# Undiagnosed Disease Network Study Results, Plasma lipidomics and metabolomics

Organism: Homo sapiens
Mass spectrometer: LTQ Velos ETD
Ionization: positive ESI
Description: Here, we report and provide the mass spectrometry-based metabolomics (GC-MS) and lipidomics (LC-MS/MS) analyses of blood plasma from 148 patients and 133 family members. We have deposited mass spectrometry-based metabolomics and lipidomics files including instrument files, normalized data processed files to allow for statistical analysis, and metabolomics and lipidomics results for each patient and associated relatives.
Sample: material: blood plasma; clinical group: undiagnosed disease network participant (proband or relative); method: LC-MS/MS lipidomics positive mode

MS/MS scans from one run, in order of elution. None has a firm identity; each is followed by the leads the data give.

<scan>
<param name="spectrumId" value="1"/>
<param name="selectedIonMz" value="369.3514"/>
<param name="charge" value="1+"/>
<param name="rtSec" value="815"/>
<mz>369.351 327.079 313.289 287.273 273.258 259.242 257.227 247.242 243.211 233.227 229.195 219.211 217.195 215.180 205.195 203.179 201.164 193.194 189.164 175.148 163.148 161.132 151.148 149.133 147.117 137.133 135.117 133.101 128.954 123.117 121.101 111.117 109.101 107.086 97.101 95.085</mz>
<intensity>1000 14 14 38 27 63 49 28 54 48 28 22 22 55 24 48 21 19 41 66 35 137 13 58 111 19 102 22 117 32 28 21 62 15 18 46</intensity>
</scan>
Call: [M+H-H2O]+ of C27H46O; best candidate, uncertain: Cholesterol, CC(C)CCCC(C)C1CCC2C3CC=C4CC(O)CCC4(C)C3CCC12C. Likely class: Steroids and steroid derivatives. (p = 0.61).
Assigned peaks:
369.351 = precursor
313.289 = C23H37+ (loss of C4H8)
287.273 = C21H35+ (loss of C6H10)
273.258 = C20H33+ (loss of C7H12)
259.242 = C19H31+ (loss of C8H14)
257.227 = C19H29+ (loss of C8H16)
247.242 = C18H31+ (loss of C9H14)
243.211 = C18H27+ (loss of C9H18)
233.227 = C17H29+ (loss of C10H16)
229.195 = C17H25+ (loss of C10H20)
219.211 = C16H27+ (loss of C11H18)
217.195 = C16H25+ (loss of C11H20)
215.180 = C16H23+ (loss of C11H22)
205.195 = C15H25+ (loss of C12H20)
203.179 = C15H23+ (loss of C12H22)
201.164 = C15H21+ (loss of C12H24)
193.194 = C14H25+ (loss of C13H20)
189.164 = C14H21+ (loss of C13H24)
175.148 = C13H19+ (loss of C14H26)
163.148 = C12H19+
161.132 = C12H17+
151.148 = C11H19+
149.133 = C11H17+
147.117 = C11H15+
137.133 = C10H17+
135.117 = C10H15+
133.101 = C10H13+
123.117 = C9H15+
121.101 = C9H13+
111.117 = C8H15+
109.101 = C8H13+
107.086 = C8H11+
97.101 = C7H13+
95.085 = C7H11+
Possible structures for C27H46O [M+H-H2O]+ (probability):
Cholesterol, CC(C)CCCC(C)C1CCC2C3CC=C4CC(O)CCC4(C)C3CCC12C 61%
not listed 39%

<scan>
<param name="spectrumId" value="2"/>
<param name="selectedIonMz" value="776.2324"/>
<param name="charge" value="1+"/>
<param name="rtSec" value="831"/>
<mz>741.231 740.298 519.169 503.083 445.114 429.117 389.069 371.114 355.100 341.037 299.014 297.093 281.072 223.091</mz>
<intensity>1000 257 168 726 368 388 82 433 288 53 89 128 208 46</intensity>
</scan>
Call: Reads as siloxane background ion. This scan alone may not settle the call. (p = 0.93)

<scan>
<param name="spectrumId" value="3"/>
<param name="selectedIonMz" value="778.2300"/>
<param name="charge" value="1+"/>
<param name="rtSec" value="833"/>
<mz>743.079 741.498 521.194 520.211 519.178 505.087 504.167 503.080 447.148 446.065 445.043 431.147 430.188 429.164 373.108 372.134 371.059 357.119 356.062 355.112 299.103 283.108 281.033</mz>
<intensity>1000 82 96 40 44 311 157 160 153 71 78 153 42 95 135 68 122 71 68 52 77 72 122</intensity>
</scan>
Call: Reads as siloxane background ion. This scan alone may not settle the call. (p = 0.93)

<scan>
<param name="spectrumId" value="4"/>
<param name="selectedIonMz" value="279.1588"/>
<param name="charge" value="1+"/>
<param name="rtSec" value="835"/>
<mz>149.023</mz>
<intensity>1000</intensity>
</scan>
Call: Ion C16H23O4+, likely [M+H]+ of C16H22O4; structure open. Likely class: Benzene and substituted derivatives. (p = 0.86).
Assigned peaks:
149.023 = C8H5O3+ (loss of C8H18O)
Possible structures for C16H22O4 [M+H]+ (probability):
Dibutyl phthalate, CCCCOC(=O)c1ccccc1C(=O)OCCCC 29%
Diisobutyl phthalate, CC(C)COC(=O)c1ccccc1C(=O)OCC(C)C 9%
Octyl hydrogen phthalate, CCCCCCCCOC(=O)c1ccccc1C(=O)O 6%
not listed 56%

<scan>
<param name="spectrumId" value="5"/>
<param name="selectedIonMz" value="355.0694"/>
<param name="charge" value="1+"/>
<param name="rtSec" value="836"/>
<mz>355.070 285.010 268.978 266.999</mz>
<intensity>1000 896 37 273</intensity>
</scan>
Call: Reads as siloxane background ion. (p = 0.95)

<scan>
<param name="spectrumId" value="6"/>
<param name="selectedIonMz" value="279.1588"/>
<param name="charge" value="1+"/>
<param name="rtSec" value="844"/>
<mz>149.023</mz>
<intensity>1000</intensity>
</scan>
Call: Ion C16H23O4+, likely [M+H]+ of C16H22O4; structure open. Likely class: Benzene and substituted derivatives. (p = 0.77).
Assigned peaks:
149.023 = C8H5O3+ (loss of C8H18O)
Possible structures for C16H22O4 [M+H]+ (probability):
Dibutyl phthalate, CCCCOC(=O)c1ccccc1C(=O)OCCCC 32%
Diisobutyl phthalate, CC(C)COC(=O)c1ccccc1C(=O)OCC(C)C 9%
Octyl hydrogen phthalate, CCCCCCCCOC(=O)c1ccccc1C(=O)O 6%
not listed 53%

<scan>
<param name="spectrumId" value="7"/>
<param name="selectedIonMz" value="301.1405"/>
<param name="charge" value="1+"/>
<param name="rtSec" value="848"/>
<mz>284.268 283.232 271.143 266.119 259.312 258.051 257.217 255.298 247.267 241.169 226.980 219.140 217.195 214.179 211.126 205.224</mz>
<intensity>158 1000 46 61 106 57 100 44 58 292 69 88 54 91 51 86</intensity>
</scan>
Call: The ion is C16H22NaO4+. Another ion of the same compound would help confirm this. Some main peaks are unassigned, so the spectrum may be mixed.

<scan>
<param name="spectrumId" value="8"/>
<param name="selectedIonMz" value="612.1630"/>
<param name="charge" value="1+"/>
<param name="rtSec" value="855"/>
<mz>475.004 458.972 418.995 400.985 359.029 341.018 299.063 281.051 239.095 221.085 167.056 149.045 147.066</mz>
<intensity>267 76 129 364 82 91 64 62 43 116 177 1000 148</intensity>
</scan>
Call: Reads as siloxane background ion. (p = 0.95)

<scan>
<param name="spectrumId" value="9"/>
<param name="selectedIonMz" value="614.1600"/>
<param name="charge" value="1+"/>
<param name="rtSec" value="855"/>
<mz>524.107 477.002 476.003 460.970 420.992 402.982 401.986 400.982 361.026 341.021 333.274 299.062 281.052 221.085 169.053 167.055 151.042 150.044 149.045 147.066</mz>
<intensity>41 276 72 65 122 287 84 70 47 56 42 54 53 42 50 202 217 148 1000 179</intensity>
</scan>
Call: Reads as siloxane background ion. (p = 0.95)

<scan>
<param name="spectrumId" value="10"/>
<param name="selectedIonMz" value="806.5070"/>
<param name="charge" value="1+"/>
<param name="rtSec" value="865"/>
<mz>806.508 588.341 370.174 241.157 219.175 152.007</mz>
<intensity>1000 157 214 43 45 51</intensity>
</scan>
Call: Tentatively CC(C)Cc1cc(Cn2c(=O)n(Cc3cc(CC(C)C)c(O)c(C(C)(C)C)c3)c(=O)n(Cc3cc(CC(C)C)c(O)c(C(C)(C)C)c3)c2=O)cc(C(C)(C)C)c1O or a related isomer (C48H69N3O6, [M+Na]+). Likely class: Benzene and substituted derivatives. (p = 0.51).
Assigned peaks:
806.508 = precursor
370.174 = C18H25N3NaO4+
241.157 = C15H22NaO+
219.175 = C15H23O+
152.007 = C3H3N3NaO3+
Possible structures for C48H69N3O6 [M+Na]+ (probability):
Irganox 3114, CC(C)(C)c1cc(Cn2c(=O)n(Cc3cc(C(C)(C)C)c(O)c(C(C)(C)C)c3)c(=O)n(Cc3cc(C(C)(C)C)c(O)c(C(C)(C)C)c3)c2=O)cc(C(C)(C)C)c1O 30%
CC(C)Cc1cc(Cn2c(=O)n(Cc3cc(CC(C)C)c(O)c(C(C)(C)C)c3)c(=O)n(Cc3cc(CC(C)C)c(O)c(C(C)(C)C)c3)c2=O)cc(C(C)(C)C)c1O 3%
not listed 67%

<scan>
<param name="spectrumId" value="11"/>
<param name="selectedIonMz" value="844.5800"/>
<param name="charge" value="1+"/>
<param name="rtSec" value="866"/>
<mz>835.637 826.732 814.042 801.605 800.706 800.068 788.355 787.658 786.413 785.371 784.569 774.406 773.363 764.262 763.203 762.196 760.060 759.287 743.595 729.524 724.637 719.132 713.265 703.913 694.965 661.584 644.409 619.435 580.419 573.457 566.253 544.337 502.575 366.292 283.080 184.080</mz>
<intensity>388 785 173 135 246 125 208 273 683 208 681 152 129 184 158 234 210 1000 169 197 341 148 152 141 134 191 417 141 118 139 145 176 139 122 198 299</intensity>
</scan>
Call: Best ion formula, uncertain: C49H83NO8P+. This scan alone may not settle the call. Some main peaks are unassigned, so the spectrum may be mixed.

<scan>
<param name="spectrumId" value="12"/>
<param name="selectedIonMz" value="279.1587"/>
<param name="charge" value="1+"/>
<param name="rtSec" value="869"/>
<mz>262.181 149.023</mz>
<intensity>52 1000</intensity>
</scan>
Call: Ion C16H23O4+, likely [M+H]+ of C16H22O4; structure open. Likely class: Benzene and substituted derivatives. (p = 0.97).
Assigned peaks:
149.023 = C8H5O3+ (loss of C8H18O)
Possible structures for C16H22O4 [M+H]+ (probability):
Dibutyl phthalate, CCCCOC(=O)c1ccccc1C(=O)OCCCC 30%
Diisobutyl phthalate, CC(C)COC(=O)c1ccccc1C(=O)OCC(C)C 11%
MEHP, CCCCC(CC)COC(=O)c1ccccc1C(=O)O 7%
Octyl hydrogen phthalate, CCCCCCCCOC(=O)c1ccccc1C(=O)O 5%
not listed 47%

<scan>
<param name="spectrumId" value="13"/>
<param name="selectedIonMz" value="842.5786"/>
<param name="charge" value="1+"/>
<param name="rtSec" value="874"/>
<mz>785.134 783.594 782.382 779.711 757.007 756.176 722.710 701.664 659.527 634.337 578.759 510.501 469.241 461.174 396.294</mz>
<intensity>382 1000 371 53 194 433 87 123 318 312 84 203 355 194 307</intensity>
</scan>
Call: Best ion formula, uncertain: C50H76N5O6+. Another ion of the same compound would help confirm this.

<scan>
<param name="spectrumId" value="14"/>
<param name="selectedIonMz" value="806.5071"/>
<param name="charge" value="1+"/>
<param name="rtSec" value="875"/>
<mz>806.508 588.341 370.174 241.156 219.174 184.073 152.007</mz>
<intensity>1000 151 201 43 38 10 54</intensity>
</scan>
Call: Tentatively CC(C)Cc1cc(Cn2c(=O)n(Cc3cc(CC(C)C)c(O)c(C(C)(C)C)c3)c(=O)n(Cc3cc(CC(C)C)c(O)c(C(C)(C)C)c3)c2=O)cc(C(C)(C)C)c1O or a related isomer (C48H69N3O6, [M+Na]+). Likely class: Benzene and substituted derivatives. (p = 0.51).
Assigned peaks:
806.508 = precursor
370.174 = C18H25N3NaO4+
241.156 = C15H22NaO+
219.174 = C15H23O+
184.073 = C10H11NNaO+
152.007 = C3H3N3NaO3+
Possible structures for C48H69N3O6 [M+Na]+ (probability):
Irganox 3114, CC(C)(C)c1cc(Cn2c(=O)n(Cc3cc(C(C)(C)C)c(O)c(C(C)(C)C)c3)c(=O)n(Cc3cc(C(C)(C)C)c(O)c(C(C)(C)C)c3)c2=O)cc(C(C)(C)C)c1O 30%
CC(C)Cc1cc(Cn2c(=O)n(Cc3cc(CC(C)C)c(O)c(C(C)(C)C)c3)c(=O)n(Cc3cc(CC(C)C)c(O)c(C(C)(C)C)c3)c2=O)cc(C(C)(C)C)c1O 3%
not listed 67%

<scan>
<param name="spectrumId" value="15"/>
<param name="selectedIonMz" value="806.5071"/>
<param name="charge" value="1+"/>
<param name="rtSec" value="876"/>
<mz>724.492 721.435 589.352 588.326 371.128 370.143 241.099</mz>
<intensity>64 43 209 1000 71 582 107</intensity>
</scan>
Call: Best ion formula, uncertain: C48H69N3NaO6+. This scan alone may not settle the call.
